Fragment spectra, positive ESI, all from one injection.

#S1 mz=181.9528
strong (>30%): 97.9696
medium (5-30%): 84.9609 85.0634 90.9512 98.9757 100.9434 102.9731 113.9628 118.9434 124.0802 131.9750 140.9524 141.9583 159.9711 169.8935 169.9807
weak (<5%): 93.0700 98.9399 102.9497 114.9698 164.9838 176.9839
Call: Reads as inorganic or metal-containing ion. Confidence 0.65. RT = 1.7 min

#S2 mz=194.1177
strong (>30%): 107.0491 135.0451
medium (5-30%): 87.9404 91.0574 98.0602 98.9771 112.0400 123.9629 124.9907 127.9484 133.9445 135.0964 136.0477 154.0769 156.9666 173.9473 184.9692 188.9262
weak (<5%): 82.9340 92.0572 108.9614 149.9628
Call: Ion formula C11H16NO2+; adduct and structure open. This scan alone may not settle the call. RT = 2.2 min

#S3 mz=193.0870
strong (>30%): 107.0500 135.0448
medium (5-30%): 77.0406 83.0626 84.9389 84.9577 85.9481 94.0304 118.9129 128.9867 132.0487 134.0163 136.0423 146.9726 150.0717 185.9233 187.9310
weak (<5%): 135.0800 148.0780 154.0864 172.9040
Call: Ion C11H13O3+, likely [M+H]+ of C11H12O3; structure open. This scan alone may not settle the call. Confidence 0.78. RT = 2.4 min.
Peak assignments: 135.0800 C9H11O+ (loss of C2H2O2); 135.0448 C8H7O2+ (loss of C3H6O); 107.0500 C7H7O+ (loss of C4H6O2)
Ranked candidates for C11H12O3 [M+H]+: Piperonyl acetone, CC(=O)CCc1ccc2c(c1)OCO2 0.21; 2,2-dimethyl-4H-1,3-benzodioxine-6-carbaldehyde, CC1(C)OCc2cc(C=O)ccc2O1 0.07; none of these 0.72

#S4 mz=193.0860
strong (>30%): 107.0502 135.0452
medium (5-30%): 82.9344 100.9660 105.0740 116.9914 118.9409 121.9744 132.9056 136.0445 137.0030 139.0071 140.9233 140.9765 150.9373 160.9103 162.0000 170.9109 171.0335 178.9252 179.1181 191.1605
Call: Tentative composition C11H13O3+. RT = 2.5 min

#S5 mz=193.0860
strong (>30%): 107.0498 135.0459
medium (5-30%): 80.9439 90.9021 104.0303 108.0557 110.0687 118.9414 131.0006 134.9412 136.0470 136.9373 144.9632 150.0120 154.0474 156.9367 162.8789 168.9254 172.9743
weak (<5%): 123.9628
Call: Ion formula C11H13O3+; adduct and structure open. This scan alone may not settle the call. Some main peaks are unassigned, so the spectrum may be mixed. RT = 2.6 min

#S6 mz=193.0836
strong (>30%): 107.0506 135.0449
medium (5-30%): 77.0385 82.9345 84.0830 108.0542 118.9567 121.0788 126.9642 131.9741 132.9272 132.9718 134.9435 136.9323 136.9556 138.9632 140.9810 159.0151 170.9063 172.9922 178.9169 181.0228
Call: Tentative composition C9H14NaO3+. This scan alone may not settle the call. RT = 2.7 min

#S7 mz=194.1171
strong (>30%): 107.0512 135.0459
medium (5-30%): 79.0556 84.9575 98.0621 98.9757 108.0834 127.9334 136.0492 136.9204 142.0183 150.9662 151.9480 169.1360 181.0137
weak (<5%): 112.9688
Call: Tentative composition C11H16NO2+. This scan alone may not settle the call. Some main peaks are unassigned, so the spectrum may be mixed. RT = 2.8 min

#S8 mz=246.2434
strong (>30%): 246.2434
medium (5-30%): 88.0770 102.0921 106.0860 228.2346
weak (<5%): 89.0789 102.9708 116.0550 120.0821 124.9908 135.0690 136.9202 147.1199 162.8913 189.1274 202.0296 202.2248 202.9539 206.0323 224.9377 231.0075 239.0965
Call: Tentative composition C14H32NO2+. RT = 3.6 min

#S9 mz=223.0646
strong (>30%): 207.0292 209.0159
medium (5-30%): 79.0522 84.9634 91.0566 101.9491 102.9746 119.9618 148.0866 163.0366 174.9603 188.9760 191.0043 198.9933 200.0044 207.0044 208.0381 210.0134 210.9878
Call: Tentative composition C9H19S3+. This scan alone may not settle the call. Some main peaks are unassigned, so the spectrum may be mixed. RT = 4.5 min

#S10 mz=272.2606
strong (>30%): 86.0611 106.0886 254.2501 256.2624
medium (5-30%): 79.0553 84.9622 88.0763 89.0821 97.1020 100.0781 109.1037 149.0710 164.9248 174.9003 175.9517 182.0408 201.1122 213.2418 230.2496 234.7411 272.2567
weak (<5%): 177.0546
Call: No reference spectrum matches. No formula scored well. Neutral losses: H2O to 254.2501. By mass alone: 97.1020 C7H13+, 88.0763 C4H10NO+. RT = 4.5 min

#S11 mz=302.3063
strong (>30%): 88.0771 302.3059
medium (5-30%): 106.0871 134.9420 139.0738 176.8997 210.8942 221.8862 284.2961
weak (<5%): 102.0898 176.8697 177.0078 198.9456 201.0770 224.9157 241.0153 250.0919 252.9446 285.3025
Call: Ion formula C18H40NO2+; adduct and structure open. RT = 5.1 min

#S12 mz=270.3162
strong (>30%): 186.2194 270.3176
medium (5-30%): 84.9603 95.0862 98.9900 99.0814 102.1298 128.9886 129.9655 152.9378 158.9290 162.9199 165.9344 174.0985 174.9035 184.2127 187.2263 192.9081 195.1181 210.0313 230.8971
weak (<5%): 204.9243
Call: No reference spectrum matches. No formula scored well. RT = 5.2 min

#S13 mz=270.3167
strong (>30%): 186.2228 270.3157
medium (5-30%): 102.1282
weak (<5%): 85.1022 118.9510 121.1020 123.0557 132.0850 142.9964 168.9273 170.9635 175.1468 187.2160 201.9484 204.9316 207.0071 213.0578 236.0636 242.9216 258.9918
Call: Ion formula C18H40N+; adduct and structure open. This scan alone may not settle the call. RT = 5.4 min

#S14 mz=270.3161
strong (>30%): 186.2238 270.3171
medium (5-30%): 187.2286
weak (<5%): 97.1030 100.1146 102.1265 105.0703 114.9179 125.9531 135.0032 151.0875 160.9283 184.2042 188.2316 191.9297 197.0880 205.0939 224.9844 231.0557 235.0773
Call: Ion formula C18H40N+; adduct and structure open. This scan alone may not settle the call. RT = 5.4 min

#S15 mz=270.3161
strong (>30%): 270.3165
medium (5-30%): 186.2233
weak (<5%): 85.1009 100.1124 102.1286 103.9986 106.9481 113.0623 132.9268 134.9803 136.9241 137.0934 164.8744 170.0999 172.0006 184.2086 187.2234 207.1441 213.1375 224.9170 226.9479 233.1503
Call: Ion formula C18H40N+; adduct and structure open. This scan alone may not settle the call. RT = 5.4 min

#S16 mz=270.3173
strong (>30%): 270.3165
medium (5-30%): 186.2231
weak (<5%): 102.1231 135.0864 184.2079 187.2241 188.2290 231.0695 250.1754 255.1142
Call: Tentative composition C18H40N+. This scan alone may not settle the call. RT = 5.4 min

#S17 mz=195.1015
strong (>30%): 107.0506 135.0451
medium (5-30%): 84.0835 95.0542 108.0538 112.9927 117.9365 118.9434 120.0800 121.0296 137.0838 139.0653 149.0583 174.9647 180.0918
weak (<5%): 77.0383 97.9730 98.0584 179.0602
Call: Ion formula C11H15O3+; adduct and structure open. This scan alone may not settle the call. RT = 5.5 min

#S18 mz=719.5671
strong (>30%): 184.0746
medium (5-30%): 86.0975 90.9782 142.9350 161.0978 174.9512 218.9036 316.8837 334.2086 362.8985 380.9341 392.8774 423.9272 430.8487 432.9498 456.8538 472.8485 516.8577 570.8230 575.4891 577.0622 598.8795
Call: Tentative composition C39H80N2O7P+. This scan alone may not settle the call. Confidence 0.72. RT = 5.7 min.
Peak assignments: 184.0746 C12H10NO+

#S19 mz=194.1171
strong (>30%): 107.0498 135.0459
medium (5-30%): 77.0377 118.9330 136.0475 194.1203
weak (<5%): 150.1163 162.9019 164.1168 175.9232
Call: Ion formula C11H16NO2+; adduct and structure open. This scan alone may not settle the call. Some main peaks are unassigned, so the spectrum may be mixed. RT = 5.9 min

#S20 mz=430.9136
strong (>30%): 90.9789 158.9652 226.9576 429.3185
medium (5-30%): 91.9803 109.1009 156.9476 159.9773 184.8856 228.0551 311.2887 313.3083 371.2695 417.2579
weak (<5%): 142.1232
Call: Reads as inorganic or metal-containing ion. Confidence 0.80. RT = 6.6 min

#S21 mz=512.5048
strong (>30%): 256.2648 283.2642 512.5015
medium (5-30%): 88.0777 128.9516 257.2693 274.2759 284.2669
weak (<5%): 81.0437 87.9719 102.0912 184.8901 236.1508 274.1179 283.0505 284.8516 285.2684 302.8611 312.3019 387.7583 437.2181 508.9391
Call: Ion formula C32H66NO3+; adduct and structure open. This scan alone may not settle the call. Confidence 0.94. RT = 6.7 min.
Peak assignments: 512.5015 C32H66NO3+ precursor; 283.2642 C18H35O2+; 256.2648 C16H34NO+

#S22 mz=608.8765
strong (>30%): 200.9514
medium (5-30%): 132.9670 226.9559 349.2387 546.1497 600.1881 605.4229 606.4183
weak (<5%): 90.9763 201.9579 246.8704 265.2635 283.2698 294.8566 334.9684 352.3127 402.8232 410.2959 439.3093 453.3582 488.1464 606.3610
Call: Reads as inorganic or metal-containing ion. This scan alone may not settle the call. Confidence 0.78. RT = 6.8 min

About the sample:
Mass spectrometer: maXis
Sample: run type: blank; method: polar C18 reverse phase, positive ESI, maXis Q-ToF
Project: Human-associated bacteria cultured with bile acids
